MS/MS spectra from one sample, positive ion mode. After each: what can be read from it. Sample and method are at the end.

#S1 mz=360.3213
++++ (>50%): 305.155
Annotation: Best ion formula, uncertain: C22H43NNaO+. This ion alone may not settle the call. Some main peaks are unassigned, so the spectrum may be mixed. RT = 2258 s

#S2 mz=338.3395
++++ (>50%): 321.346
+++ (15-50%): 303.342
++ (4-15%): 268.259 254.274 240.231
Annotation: Best ion formula, uncertain: C22H44NO+. A better scan would help confirm this. Some main peaks are unassigned, so the spectrum may be mixed. RT = 2240 s

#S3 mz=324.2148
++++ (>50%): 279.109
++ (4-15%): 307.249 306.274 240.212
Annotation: Best ion formula, uncertain: C18H30NO4+. RT = 2236 s

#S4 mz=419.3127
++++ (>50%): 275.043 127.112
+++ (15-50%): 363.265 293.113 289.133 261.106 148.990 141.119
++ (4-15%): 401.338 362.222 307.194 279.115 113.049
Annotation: Best ion formula, uncertain: C26H43O4+. Some main peaks are unassigned, so the spectrum may be mixed. RT = 2240 s

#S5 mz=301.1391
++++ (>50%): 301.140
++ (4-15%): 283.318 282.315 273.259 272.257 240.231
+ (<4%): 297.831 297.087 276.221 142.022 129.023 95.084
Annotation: Best ion formula, uncertain: C16H22NaO4+. RT = 2243 s

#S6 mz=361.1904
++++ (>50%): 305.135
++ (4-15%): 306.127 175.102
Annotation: Best ion formula, uncertain: C21H30O3P+. A better scan would help confirm this. RT = 2257 s

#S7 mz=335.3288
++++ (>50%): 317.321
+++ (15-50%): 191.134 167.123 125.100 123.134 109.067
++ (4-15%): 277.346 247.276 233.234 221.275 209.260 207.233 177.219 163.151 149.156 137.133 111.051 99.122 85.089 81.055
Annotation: Composition C23H43O+; not identified further. A better scan would help confirm this. RT = 2229 s

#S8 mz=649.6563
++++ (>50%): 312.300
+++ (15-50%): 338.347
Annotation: Best ion formula, uncertain: C42H85N2O2+. A better scan would help confirm this. RT = 2241 s

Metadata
Source: Homo sapiens
Instrument: LTQ Orbitrap Velos
Treatment: icMERS-CoV infection
Time: 12 h
Method: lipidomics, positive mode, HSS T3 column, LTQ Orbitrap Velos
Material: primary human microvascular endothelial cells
Extract: MPLEx chloroform phase (lipids)
Project: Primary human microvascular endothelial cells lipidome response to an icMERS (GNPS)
